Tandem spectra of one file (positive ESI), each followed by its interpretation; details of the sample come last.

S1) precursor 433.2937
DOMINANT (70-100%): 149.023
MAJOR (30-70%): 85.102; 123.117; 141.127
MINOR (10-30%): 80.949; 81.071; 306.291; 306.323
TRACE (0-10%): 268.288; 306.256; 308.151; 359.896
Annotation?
Ion C26H41O5+, likely [M+H]+ of C26H40O5; structure open. Class: Benzene and substituted derivatives. Estimated probability 0.81. Observed at 7.5 min.
Peak formulas, by exact mass: m/z 81.071 C6H9+; m/z 85.102 C6H13+; m/z 123.117 C9H15+; m/z 141.127 C9H17O+; m/z 149.023 C8H5O3+

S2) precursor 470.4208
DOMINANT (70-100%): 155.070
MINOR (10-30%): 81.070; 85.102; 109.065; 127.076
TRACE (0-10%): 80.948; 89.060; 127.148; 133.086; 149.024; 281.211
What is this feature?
Tentatively bis(8-methylnonyl) cyclohexane-1,2-dicarboxylate, CC(C)CCCCCCCOC(=O)C1CCCCC1C(=O)OCCCCCCCC(C)C or a related isomer (C28H52O4, [M+NH4]+). Class: Fatty Acyls. Estimated probability 0.52. Observed at 7.6 min.
Possible structures for C28H52O4 [M+NH4]+ (probability): CC(C)CCCCCCCCOC(=O)C1CCCCC1C(=O)OCCCCCCC(C)C: 0.21; bis(8-methylnonyl) cyclohexane-1,2-dicarboxylate, CC(C)CCCCCCCOC(=O)C1CCCCC1C(=O)OCCCCCCCC(C)C: 0.11; 1-O-nonyl 2-O-undecyl cyclohexane-1,2-dicarboxylate, CCCCCCCCCCCOC(=O)C1CCCCC1C(=O)OCCCCCCCCC: 0.05; CCCCCCCCCCCOC(=O)C1CCCCC1C(=O)OCCCCCCC(C)C: 0.04; none of these: 0.59
Peak formulas, by exact mass: m/z 81.070 C6H9+; m/z 85.102 C6H13+; m/z 109.065 C7H9O+; m/z 127.076 C7H11O2+; m/z 127.148 C9H19+; m/z 155.070 C8H11O3+

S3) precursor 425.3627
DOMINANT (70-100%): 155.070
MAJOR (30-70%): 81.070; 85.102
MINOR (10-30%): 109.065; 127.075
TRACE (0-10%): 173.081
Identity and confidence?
[M+H]+ of C26H48O4, probably DINCH, CC(C)CCCCCCOC(=O)C1CCCCC1C(=O)OCCCCCCC(C)C. Class: Fatty Acyls. Estimated probability 0.82. Observed at 7.6 min.
Possible structures for C26H48O4 [M+H]+ (probability): DINCH, CC(C)CCCCCCOC(=O)C1CCCCC1C(=O)OCCCCCCC(C)C: 0.82; dinonyl cyclohexane-1,2-dicarboxylate, CCCCCCCCCOC(=O)C1CCCCC1C(=O)OCCCCCCCCC: 0.04; none of these: 0.14
Peak formulas, by exact mass: m/z 81.070 C6H9+; m/z 85.102 C6H13+; m/z 109.065 C7H9O+; m/z 127.075 C7H11O2+; m/z 155.070 C8H11O3+; m/z 173.081 C8H13O4+

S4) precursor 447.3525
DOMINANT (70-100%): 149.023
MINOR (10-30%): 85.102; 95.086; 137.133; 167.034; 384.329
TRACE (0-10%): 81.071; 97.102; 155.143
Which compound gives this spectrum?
Fragments with one fitting formula: 155.143 C10H19O+, 137.133 C10H17+, 95.086 C7H11+, 85.102 C6H13+, 81.071 C6H9+. Observed at 7.6 min.

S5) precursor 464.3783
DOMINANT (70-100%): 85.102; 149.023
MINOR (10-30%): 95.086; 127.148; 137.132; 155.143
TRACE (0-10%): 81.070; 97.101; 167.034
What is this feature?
Tentative formulas, best first: C25H54NO4S+ 0.19. Fragments with one fitting formula: 137.132 C10H17+, 127.148 C9H19+, 97.101 C7H13+, 95.086 C7H11+, 85.102 C6H13+, 81.070 C6H9+. Observed at 7.6 min.

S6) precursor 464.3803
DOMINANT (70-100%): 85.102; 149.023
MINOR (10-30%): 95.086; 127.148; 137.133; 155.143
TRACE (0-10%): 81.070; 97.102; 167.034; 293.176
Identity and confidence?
Fragments with one fitting formula: 137.133 C10H17+, 127.148 C9H19+, 97.102 C7H13+, 95.086 C7H11+, 85.102 C6H13+, 81.070 C6H9+. Observed at 7.6 min.

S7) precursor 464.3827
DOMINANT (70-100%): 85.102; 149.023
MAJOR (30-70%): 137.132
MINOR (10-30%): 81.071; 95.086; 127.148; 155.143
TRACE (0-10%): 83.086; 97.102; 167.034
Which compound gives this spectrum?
Fragments with one fitting formula: 137.132 C10H17+, 127.148 C9H19+, 97.102 C7H13+, 95.086 C7H11+, 85.102 C6H13+, 81.071 C6H9+. Observed at 7.6 min.

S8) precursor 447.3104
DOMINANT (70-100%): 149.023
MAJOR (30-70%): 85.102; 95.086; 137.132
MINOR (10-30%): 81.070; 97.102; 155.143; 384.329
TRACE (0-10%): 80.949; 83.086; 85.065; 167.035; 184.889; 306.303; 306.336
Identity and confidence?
Ion C27H43O5+, likely [M+H]+ of C27H42O5; structure open. Estimated probability 0.73. Observed at 7.6 min.
Peak formulas, by exact mass: m/z 81.070 C6H9+; m/z 83.086 C6H11+; m/z 85.065 C5H9O+; m/z 85.102 C6H13+; m/z 95.086 C7H11+; m/z 97.102 C7H13+; m/z 137.132 C10H17+; m/z 149.023 C8H5O3+; m/z 155.143 C10H19O+; m/z 167.035 C8H7O4+

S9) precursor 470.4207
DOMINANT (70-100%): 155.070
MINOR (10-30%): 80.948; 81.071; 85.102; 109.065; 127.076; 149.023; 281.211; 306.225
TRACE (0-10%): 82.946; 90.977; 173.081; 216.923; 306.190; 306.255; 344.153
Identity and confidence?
Tentatively bis(8-methylnonyl) cyclohexane-1,2-dicarboxylate, CC(C)CCCCCCCOC(=O)C1CCCCC1C(=O)OCCCCCCCC(C)C or a related isomer (C28H52O4, [M+NH4]+). Class: Fatty Acyls. Estimated probability 0.51. Observed at 7.7 min.
Possible structures for C28H52O4 [M+NH4]+ (probability): CC(C)CCCCCCCCOC(=O)C1CCCCC1C(=O)OCCCCCCC(C)C: 0.21; bis(8-methylnonyl) cyclohexane-1,2-dicarboxylate, CC(C)CCCCCCCOC(=O)C1CCCCC1C(=O)OCCCCCCCC(C)C: 0.11; 1-O-nonyl 2-O-undecyl cyclohexane-1,2-dicarboxylate, CCCCCCCCCCCOC(=O)C1CCCCC1C(=O)OCCCCCCCCC: 0.05; CCCCCCCCCCCOC(=O)C1CCCCC1C(=O)OCCCCCCC(C)C: 0.04; none of these: 0.59
Peak formulas, by exact mass: m/z 81.071 C6H9+; m/z 85.102 C6H13+; m/z 109.065 C7H9O+; m/z 127.076 C7H11O2+; m/z 155.070 C8H11O3+; m/z 173.081 C8H13O4+

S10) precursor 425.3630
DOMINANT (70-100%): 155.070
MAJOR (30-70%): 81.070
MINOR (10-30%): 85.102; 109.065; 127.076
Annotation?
[M+H]+ of C26H48O4, probably DINCH, CC(C)CCCCCCOC(=O)C1CCCCC1C(=O)OCCCCCCC(C)C. Class: Fatty Acyls. Estimated probability 0.82. Observed at 7.7 min.
Possible structures for C26H48O4 [M+H]+ (probability): DINCH, CC(C)CCCCCCOC(=O)C1CCCCC1C(=O)OCCCCCCC(C)C: 0.82; dinonyl cyclohexane-1,2-dicarboxylate, CCCCCCCCCOC(=O)C1CCCCC1C(=O)OCCCCCCCCC: 0.04; none of these: 0.14
Peak formulas, by exact mass: m/z 81.070 C6H9+; m/z 85.102 C6H13+; m/z 109.065 C7H9O+; m/z 127.076 C7H11O2+; m/z 155.070 C8H11O3+

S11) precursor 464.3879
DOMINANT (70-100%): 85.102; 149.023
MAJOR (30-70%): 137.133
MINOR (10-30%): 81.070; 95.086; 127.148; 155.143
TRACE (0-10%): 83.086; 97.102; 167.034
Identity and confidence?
Fragments with one fitting formula: 137.133 C10H17+, 127.148 C9H19+, 97.102 C7H13+, 95.086 C7H11+, 85.102 C6H13+, 81.070 C6H9+. Observed at 7.7 min.

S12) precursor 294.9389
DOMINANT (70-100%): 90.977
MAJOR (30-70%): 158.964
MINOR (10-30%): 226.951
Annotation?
Likely inorganic or metal-containing ion. Estimated probability 0.80. Observed at 7.7 min.

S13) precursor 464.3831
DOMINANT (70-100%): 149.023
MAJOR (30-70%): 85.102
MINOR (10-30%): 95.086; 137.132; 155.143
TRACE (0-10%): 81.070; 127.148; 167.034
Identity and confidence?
Fragments with one fitting formula: 137.132 C10H17+, 127.148 C9H19+, 95.086 C7H11+, 85.102 C6H13+, 81.070 C6H9+. Observed at 7.7 min.

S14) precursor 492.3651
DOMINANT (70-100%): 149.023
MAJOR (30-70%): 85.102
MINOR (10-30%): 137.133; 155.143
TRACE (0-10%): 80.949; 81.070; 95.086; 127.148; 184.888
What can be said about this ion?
Fragments with one fitting formula: 137.133 C10H17+, 127.148 C9H19+, 95.086 C7H11+, 85.102 C6H13+, 81.070 C6H9+. Observed at 7.7 min.

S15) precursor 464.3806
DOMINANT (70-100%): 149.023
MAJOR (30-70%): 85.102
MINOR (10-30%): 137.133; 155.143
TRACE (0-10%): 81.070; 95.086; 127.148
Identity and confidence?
Fragments with one fitting formula: 137.133 C10H17+, 127.148 C9H19+, 95.086 C7H11+, 85.102 C6H13+, 81.070 C6H9+. Observed at 7.7 min.

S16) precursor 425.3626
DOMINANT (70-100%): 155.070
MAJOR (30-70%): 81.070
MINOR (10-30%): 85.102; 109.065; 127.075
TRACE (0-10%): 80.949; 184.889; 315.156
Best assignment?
[M+H]+ of C26H48O4, probably DINCH, CC(C)CCCCCCOC(=O)C1CCCCC1C(=O)OCCCCCCC(C)C. Class: Fatty Acyls. Estimated probability 0.81. Observed at 7.7 min.
Possible structures for C26H48O4 [M+H]+ (probability): DINCH, CC(C)CCCCCCOC(=O)C1CCCCC1C(=O)OCCCCCCC(C)C: 0.81; dinonyl cyclohexane-1,2-dicarboxylate, CCCCCCCCCOC(=O)C1CCCCC1C(=O)OCCCCCCCCC: 0.04; none of these: 0.15
Peak formulas, by exact mass: m/z 81.070 C6H9+; m/z 85.102 C6H13+; m/z 109.065 C7H9O+; m/z 127.075 C7H11O2+; m/z 155.070 C8H11O3+

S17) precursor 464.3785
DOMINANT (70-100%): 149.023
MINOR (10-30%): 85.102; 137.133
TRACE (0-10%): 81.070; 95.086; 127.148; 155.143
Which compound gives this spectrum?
Tentative formulas, best first: C25H54NO4S+ 0.08. Fragments with one fitting formula: 137.133 C10H17+, 127.148 C9H19+, 95.086 C7H11+, 85.102 C6H13+. Observed at 7.8 min.

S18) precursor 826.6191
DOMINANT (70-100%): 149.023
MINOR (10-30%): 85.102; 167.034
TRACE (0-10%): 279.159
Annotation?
Tentatively 2-O-(6-methylheptyl) 1-O-nonyl benzene-1,2-dicarboxylate, CCCCCCCCCOC(=O)c1ccccc1C(=O)OCCCCCC(C)C or a related isomer (C25H40O4, [2M+NH4]+). Class: Benzene and substituted derivatives. This ion alone may not settle the call. Estimated probability 0.51. Observed at 7.8 min.
Peak formulas, by exact mass: m/z 85.102 C6H13+; m/z 149.023 C8H5O3+; m/z 167.034 C8H7O4+; m/z 279.159 C16H23O4+

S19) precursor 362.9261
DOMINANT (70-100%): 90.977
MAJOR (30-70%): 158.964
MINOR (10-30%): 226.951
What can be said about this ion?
Reads as salt cluster ion (C5H5O10Na6+). Estimated probability 0.94. Observed at 7.8 min.

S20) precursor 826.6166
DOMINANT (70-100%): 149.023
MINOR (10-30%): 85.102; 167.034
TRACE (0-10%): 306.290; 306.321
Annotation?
Ion C50H84NO8+, likely [2M+NH4]+ of C25H40O4; structure open. Class: Benzene and substituted derivatives. This ion alone may not settle the call. Estimated probability 0.81. Observed at 7.8 min.
Peak formulas, by exact mass: m/z 85.102 C6H13+; m/z 149.023 C8H5O3+; m/z 167.034 C8H7O4+

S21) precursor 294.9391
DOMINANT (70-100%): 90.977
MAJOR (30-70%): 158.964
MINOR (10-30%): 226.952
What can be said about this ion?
Likely inorganic or metal-containing ion. Estimated probability 0.80. Observed at 7.8 min.

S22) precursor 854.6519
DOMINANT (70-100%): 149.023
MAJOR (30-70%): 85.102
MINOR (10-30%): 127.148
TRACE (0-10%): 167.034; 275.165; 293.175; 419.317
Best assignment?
Tentatively Diisononyl phthalate, CC(C)CCCCCCOC(=O)c1ccccc1C(=O)OCCCCCCC(C)C or a related isomer (C26H42O4, [2M+NH4]+). This ion alone may not settle the call. Estimated probability 0.55. Observed at 7.9 min.
Peak formulas, by exact mass: m/z 85.102 C6H13+; m/z 127.148 C9H19+; m/z 149.023 C8H5O3+; m/z 167.034 C8H7O4+; m/z 275.165 C17H23O3+; m/z 293.175 C17H25O4+; m/z 419.317 C26H43O4+

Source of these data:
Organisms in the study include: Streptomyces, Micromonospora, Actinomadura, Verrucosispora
Mass spectrometer: Q Exactive
Preparation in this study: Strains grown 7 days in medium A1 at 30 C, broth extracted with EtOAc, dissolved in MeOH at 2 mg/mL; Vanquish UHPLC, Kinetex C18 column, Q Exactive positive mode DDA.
This injection: strain: PTE-060; method: Q Exactive, C18, positive mode; medium: medium A1; time: 7 days; extract: ethyl acetate; material: bacterial culture crude extract
Data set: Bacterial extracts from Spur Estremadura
Tags: Spur Estremadura, Bacteria, Marine bacteria
Accession: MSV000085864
